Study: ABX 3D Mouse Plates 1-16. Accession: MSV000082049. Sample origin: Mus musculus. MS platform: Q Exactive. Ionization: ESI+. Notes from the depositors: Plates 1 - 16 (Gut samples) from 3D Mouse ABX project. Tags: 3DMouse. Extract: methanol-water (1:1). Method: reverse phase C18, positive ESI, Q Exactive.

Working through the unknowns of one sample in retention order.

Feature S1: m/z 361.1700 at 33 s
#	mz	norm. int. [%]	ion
1	70.0655	28	C4H8N+
2	72.0811	21	C4H10N+
3	84.0810	15	C5H10N+
4	86.0966	100	C5H12N+
5	87.0555	13	C3H7N2O+
6	88.0394	14	C3H6NO2+
7	110.0714	9	C5H8N3+
8	129.1024	23	C6H13N2O+
9	184.0718	11	C7H10N3O3+ (C7H15NO4 lost)
10	185.0559	10	C7H9N2O4+ (C7H16N2O3 lost)
11	185.1651	14	C10H21N2O+ (C4H4N2O6 lost)
12	202.0824	10	C7H12N3O4+ (C7H13NO3 lost)
13	215.1393	8	C10H19N2O3+ (C4H6N2O4 lost)
14	230.0774	19	C8H12N3O5+ (C6H13NO2 lost)
Annotation?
[M+H]+ of C14H24N4O7; a weak lead is Asn-Asp-Ile, CCC(C)C(NC(=O)C(CC(=O)O)NC(=O)C(N)CC(N)=O)C(=O)O or something close to it. Likely class: Polypeptides. Estimated probability 0.51.
Ranked candidates for C14H24N4O7 [M+H]+: 31% Asn-Asp-Ile, CCC(C)C(NC(=O)C(CC(=O)O)NC(=O)C(N)CC(N)=O)C(=O)O | 6% Asn-Asp-Leu, CC(C)CC(NC(=O)C(CC(=O)O)NC(=O)C(N)CC(N)=O)C(=O)O | 63% something else

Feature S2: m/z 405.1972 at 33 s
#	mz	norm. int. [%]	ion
1	70.0655	14	C4H8N+
2	72.0811	18	C4H10N+
3	74.0603	13	C3H8NO+
4	84.0446	10	C4H6NO+
5	84.0809	10	C5H10N+
6	86.0966	100	C5H12N+
7	110.0714	7	C5H8N3+
8	129.1023	10	C6H13N2O+
9	143.1182	15	C7H15N2O+
10	159.0766	7	C6H11N2O3+
11	173.1286	14	C8H17N2O2+
12	187.1445	9	C9H19N2O2+
13	201.1237	11	C9H17N2O3+
14	217.0820	8	C8H13N2O5+ (C8H16N2O3 lost)
What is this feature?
C16H29N4O8+; most likely C16H28N4O8 as [M+H]+. No structure assigned. Estimated probability 0.88.

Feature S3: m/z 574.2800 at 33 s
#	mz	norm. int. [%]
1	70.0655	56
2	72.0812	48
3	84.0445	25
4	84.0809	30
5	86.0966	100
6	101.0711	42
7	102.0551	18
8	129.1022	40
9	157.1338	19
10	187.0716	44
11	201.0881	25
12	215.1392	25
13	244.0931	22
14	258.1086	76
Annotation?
Fragments with one fitting formula: 157.1338 C8H17N2O+, 129.1022 C6H13N2O+, 102.0551 C4H8NO2+, 101.0711 C4H9N2O+, 86.0966 C5H12N+, 84.0809 C5H10N+, 84.0445 C4H6NO+, 72.0812 C4H10N+, 70.0655 C4H8N+.

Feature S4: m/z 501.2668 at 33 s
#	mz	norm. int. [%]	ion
1	70.0655	100	C4H8N+
2	72.0811	67	C4H10N+
3	74.0605	15	C3H8NO+
4	84.0446	23	C4H6NO+
5	84.0810	46	C5H10N+
6	86.0967	52	C5H12N+
7	101.0710	14	C4H9N2O+
8	102.0550	14	C4H8NO2+
9	110.0715	29	C5H8N3+
10	129.0659	12	C5H9N2O2+
11	129.1025	31	C6H13N2O+
12	141.1024	32	C7H13N2O+
13	169.0974	35	C8H13N2O2+
14	501.2689	17	C21H37N6O8+ (precursor)
Identity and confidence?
Tentative composition C21H37N6O8+. This ion alone may not settle the call. Estimated probability 0.84.

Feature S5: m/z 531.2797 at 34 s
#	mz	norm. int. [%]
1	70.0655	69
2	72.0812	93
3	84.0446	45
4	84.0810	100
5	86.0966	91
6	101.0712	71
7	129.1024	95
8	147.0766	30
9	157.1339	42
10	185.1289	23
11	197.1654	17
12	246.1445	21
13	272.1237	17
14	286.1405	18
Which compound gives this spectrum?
Fragments with one fitting formula: 157.1339 C8H17N2O+, 147.0766 C5H11N2O3+, 129.1024 C6H13N2O+, 101.0712 C4H9N2O+, 86.0966 C5H12N+, 84.0810 C5H10N+, 84.0446 C4H6NO+, 72.0812 C4H10N+, 70.0655 C4H8N+.

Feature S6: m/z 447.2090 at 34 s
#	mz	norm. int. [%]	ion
1	70.0655	19	C4H8N+
2	72.0811	33	C4H10N+
3	84.0446	15	C4H6NO+
4	84.0810	14	C5H10N+
5	86.0966	100	C5H12N+
6	102.0550	14	C4H8NO2+
7	129.1024	14	C6H13N2O+
8	148.0606	15	C5H10NO4+
9	185.1650	12	C10H21N2O+
10	187.0717	15	C7H11N2O4+
11	201.1236	11	C9H17N2O3+
12	229.1188	11	C10H17N2O4+
13	235.0927	9	C8H15N2O6+
14	261.1445	9	C11H21N2O5+ (C7H10N2O4 lost)
Annotation?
Tentative composition C18H31N4O9+. Estimated probability 0.58.

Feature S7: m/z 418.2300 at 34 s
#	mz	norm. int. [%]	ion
1	70.0655	26	C4H8N+
2	72.0811	27	C4H10N+
3	74.0604	14	C3H8NO+
4	84.0446	11	C4H6NO+
5	86.0966	100	C5H12N+
6	101.0710	12	C4H9N2O+
7	110.0715	16	C5H8N3+
8	116.0708	9	C5H10NO2+
9	129.1023	10	C6H13N2O+
10	143.1181	13	C7H15N2O+
11	175.1195	14	C6H15N4O2+
12	187.1442	12	C9H19N2O2+
13	215.1396	10	C10H19N2O3+
14	231.0977	8	C9H15N2O5+ (C8H17N3O2 lost)
Best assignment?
Tentative composition C17H32N5O7+. This scan alone may not settle the call. Estimated probability 0.74.

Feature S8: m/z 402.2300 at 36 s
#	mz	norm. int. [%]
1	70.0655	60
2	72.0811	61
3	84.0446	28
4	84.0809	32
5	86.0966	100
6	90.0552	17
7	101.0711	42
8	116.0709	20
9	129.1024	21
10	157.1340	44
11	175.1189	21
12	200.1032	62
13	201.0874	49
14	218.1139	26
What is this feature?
Fragments with one fitting formula: 157.1340 C8H17N2O+, 129.1024 C6H13N2O+, 116.0709 C5H10NO2+, 101.0711 C4H9N2O+, 90.0552 C3H8NO2+, 86.0966 C5H12N+, 84.0809 C5H10N+, 84.0446 C4H6NO+, 72.0811 C4H10N+, 70.0655 C4H8N+.
